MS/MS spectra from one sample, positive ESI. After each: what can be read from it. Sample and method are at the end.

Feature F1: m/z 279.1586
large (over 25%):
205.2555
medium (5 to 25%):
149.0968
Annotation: Ion formula probably C16H23O4+. Some main peaks are unassigned, so the spectrum may be mixed. tR 52.5 min.

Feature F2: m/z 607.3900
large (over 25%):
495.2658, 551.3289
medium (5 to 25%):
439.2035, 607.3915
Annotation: Likely formula C38H55O4P ([M+H]+, ion C38H56O4P+). Estimated probability 0.86. tR 52.5 min.
Chance of each structure for C38H55O4P [M+H]+: CC(C)(C)c1ccc(OP(=O)(Oc2ccc(C(C)(C)C)cc2C(C)(C)C)Oc2ccc(C(C)(C)C)cc2C(C)(C)C)cc1 (in silico), p=16% | (2-tert-butylphenyl) bis(2,4-ditert-butylphenyl) phosphate, CC(C)(C)c1ccc(OP(=O)(Oc2ccccc2C(C)(C)C)Oc2ccc(C(C)(C)C)cc2C(C)(C)C)c(C(C)(C)C)c1, p=4% | other, p=80%
Peak assignments: 439.2035 = C26H32O4P+ | 495.2658 = C30H40O4P+ | 551.3289 = C34H48O4P+ | 607.3915 = C38H56O4P+ precursor

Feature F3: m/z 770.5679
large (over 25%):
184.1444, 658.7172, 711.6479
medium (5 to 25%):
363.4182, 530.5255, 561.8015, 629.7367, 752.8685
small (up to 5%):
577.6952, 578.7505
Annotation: Ion formula probably C43H81NO8P+. A better scan would help confirm this. tR 52.5 min.

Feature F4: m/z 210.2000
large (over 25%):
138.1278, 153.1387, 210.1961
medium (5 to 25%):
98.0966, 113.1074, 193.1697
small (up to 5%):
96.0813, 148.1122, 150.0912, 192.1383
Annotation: Unassigned. tR 52.7 min.

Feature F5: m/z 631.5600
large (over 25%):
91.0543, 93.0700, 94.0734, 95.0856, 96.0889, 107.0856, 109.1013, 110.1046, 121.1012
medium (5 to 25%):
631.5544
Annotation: Tentative formulas, best first: C36H75N2O6+ 0.82. The first would be C36H74N2O6 as [M+H]+. If C36H75N2O6+: peaks explained: 121.1012 C9H13+, 109.1013 C8H13+, 107.0856 C8H11+, 95.0856 C7H11+, 93.0700 C7H9+, 91.0543 C7H7+. tR 52.8 min.

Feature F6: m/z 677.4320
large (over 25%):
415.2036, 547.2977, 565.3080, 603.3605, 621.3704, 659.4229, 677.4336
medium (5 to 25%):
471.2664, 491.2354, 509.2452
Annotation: Ion formula probably C42H62O5P+. Estimated probability 0.51. tR 53.0 min.
Peak assignments: 415.2036 = C24H32O4P+ | 471.2664 = C28H40O4P+ | 491.2354 = C30H36O4P+ | 509.2452 = C30H38O5P+ | 547.2977 = C34H44O4P+ | 565.3080 = C34H46O5P+ | 603.3605 = C38H52O4P+ | 621.3704 = C38H54O5P+ | 659.4229 = C42H60O4P+ | 677.4336 = C42H62O5P+ precursor

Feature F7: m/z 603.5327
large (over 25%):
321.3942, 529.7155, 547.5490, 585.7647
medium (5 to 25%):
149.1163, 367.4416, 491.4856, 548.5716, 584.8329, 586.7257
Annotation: Composition C39H71O4+; not identified further. A better scan would help confirm this. tR 53.1 min.

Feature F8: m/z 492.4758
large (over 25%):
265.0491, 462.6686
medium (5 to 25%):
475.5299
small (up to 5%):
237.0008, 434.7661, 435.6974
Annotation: Composition C32H62NO2+; not identified further. A better scan would help confirm this. Some main peaks are unassigned, so the spectrum may be mixed. tR 53.2 min.

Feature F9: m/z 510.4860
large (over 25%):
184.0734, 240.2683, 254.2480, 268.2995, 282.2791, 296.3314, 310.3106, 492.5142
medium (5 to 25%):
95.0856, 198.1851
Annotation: By mass alone: 95.0856 C7H11+. tR 53.2 min.

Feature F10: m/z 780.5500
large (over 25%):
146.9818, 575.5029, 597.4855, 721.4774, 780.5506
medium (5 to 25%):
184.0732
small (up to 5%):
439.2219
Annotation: Likely formula C42H80NO8P ([M+Na]+, ion C42H80NNaO8P+). Estimated probability 0.83. tR 53.2 min.
Peak assignments: 146.9818 = C2H5NaO4P+ | 721.4774 = C39H71NaO8P+ | 780.5506 = C42H80NNaO8P+ precursor

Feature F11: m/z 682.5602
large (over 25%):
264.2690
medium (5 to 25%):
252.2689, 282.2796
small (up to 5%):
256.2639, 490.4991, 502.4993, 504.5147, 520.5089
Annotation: A weak lead: HexCer 34:1;O2, C40H77NO8, [M+H-H2O]+. Estimated probability 0.60. tR 53.3 min.
Peak assignments: 252.2689 = C17H34N+ | 264.2690 = C18H34N+ | 282.2796 = C18H36NO+ | 504.5147 = C34H66NO+

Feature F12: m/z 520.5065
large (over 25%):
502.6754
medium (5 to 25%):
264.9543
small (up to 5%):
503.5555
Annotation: Composition C34H66NO2+; not identified further. A better scan would help confirm this. Some main peaks are unassigned, so the spectrum may be mixed. tR 53.4 min.

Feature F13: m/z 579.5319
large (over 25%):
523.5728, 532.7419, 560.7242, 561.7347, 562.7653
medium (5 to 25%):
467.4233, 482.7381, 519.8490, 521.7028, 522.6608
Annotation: Composition C37H71O4+; not identified further. A better scan would help confirm this. tR 53.4 min.

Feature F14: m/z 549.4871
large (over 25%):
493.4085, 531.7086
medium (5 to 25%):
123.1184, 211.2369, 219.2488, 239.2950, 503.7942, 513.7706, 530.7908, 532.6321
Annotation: Composition C35H65O4+; not identified further. A better scan would help confirm this. tR 53.6 min.

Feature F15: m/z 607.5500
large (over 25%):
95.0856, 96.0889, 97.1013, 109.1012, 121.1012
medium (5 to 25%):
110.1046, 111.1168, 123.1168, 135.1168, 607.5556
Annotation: By mass alone: 135.1168 C10H15+, 123.1168 C9H15+, 121.1012 C9H13+, 111.1168 C8H15+, 109.1012 C8H13+, 97.1013 C7H13+, 95.0856 C7H11+. tR 53.7 min.

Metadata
Sample origin: Homo sapiens
Instrument: LTQ Orbitrap Velos
Preparation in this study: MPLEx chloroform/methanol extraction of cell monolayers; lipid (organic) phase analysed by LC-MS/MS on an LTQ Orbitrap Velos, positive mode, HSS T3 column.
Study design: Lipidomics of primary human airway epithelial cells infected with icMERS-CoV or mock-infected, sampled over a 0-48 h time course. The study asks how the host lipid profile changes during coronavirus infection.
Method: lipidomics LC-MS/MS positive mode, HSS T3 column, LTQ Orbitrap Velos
Time: 48 h
Material: primary human airway epithelial cells
Treatment: icMERS-CoV infection
Dataset: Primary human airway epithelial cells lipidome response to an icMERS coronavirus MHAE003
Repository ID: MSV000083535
